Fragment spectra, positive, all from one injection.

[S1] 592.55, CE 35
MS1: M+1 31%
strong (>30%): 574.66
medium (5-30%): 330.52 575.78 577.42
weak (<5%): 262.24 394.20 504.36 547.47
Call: Likely inorganic or metal-containing ion. A better scan would help confirm this. (p = 0.78). RT = 101.1 min

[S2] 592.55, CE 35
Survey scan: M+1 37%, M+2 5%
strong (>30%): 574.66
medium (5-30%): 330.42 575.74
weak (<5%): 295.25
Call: Likely inorganic or metal-containing ion. A better scan would help confirm this. (p = 0.78). RT = 101.2 min

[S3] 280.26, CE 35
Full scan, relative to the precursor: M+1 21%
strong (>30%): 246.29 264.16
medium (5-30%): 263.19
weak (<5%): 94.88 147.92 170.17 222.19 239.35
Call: Tentative composition C18H34NO+. This spectrum alone may not be enough to confirm it. RT = 101.2 min

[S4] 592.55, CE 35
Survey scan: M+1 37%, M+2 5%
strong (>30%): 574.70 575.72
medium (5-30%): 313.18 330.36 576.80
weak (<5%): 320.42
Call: Likely inorganic or metal-containing ion. A better scan would help confirm this. (p = 0.78). RT = 101.2 min

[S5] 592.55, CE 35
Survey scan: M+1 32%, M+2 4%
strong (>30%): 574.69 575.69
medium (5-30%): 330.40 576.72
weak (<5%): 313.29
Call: Likely inorganic or metal-containing ion. A better scan would help confirm this. (p = 0.78). RT = 101.2 min

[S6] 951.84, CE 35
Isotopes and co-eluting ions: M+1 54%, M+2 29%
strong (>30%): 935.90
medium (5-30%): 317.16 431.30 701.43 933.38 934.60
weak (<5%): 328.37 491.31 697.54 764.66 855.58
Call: Tentative composition C62H111O6+. A better scan would help confirm this. RT = 101.3 min

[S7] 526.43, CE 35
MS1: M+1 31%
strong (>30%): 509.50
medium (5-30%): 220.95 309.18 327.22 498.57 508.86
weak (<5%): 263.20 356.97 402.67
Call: Tentative composition C27H60NO8+. This spectrum alone may not be enough to confirm it. RT = 101.3 min

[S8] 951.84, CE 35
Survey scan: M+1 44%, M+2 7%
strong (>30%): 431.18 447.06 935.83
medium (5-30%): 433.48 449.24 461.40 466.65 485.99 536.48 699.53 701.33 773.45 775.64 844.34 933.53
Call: Tentative composition C62H111O6+. A better scan would help confirm this. RT = 101.3 min

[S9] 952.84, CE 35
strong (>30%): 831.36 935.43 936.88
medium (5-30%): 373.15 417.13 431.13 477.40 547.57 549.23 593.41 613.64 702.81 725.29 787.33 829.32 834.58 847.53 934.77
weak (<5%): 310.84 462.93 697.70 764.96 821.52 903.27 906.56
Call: Tentative composition C62H111O6+. The selected precursor is its M+1 isotope peak. The spectrum may be mixed. RT = 101.4 min

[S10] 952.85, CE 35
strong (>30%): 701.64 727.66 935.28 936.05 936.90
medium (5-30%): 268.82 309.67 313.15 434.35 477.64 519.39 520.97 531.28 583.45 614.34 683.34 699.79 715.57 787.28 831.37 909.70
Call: Tentative composition C62H111O6+. The selected precursor is its M+1 isotope peak. The spectrum may be mixed. RT = 101.4 min

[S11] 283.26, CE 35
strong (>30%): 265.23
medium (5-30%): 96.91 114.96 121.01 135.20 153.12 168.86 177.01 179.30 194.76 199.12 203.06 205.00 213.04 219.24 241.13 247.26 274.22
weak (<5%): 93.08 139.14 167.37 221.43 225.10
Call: Tentative composition C18H35O2+. This spectrum alone may not be enough to confirm it. RT = 101.4 min

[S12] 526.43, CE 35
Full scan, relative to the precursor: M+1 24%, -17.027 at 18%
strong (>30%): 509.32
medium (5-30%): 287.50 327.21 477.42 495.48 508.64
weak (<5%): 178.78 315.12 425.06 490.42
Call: Tentative composition C27H60NO8+. This spectrum alone may not be enough to confirm it. RT = 101.4 min

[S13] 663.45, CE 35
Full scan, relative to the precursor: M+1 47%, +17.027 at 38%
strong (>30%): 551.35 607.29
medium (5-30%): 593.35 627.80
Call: Tentative composition C42H64O4P+. This spectrum alone may not be enough to confirm it. RT = 101.5 min

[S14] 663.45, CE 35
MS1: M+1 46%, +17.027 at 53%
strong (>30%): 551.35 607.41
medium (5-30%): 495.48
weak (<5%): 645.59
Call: Tentative composition C42H64O4P+. This spectrum alone may not be enough to confirm it. RT = 101.5 min

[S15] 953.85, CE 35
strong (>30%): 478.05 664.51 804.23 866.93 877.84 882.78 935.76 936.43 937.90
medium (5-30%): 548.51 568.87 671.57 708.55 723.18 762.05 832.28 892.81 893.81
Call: Tentative composition C62H111O6+. The selected precursor is its M+2 isotope peak. The spectrum may be mixed. RT = 101.5 min

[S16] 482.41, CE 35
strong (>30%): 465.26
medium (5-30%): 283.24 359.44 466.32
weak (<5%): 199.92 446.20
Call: Tentative composition C25H56NO7+. This spectrum alone may not be enough to confirm it. The spectrum may be mixed. RT = 101.5 min

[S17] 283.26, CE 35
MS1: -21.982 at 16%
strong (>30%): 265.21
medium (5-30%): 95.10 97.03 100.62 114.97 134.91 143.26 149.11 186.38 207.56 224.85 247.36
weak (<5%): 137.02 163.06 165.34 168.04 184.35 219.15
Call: Tentative composition C18H35O2+. This spectrum alone may not be enough to confirm it. RT = 101.5 min

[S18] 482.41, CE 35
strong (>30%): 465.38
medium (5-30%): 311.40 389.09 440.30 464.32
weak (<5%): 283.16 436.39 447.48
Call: Tentative composition C25H56NO7+. This spectrum alone may not be enough to confirm it. (p = 0.59) The spectrum may be mixed. RT = 101.6 min.
Ranked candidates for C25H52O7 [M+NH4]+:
CCCCCCCCCCCCCOCCOCCOCCOCCOCCOCCO 0.26
something else 0.74

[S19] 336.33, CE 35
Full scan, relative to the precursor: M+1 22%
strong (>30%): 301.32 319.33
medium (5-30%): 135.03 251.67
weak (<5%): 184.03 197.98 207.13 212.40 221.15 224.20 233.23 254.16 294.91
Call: Tentative composition C22H42NO+. This spectrum alone may not be enough to confirm it. RT = 101.6 min

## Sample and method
Mass spectrometer: LTQ-FT (Thermo Fisher Scientific)
Sample: a blank or control run
Study: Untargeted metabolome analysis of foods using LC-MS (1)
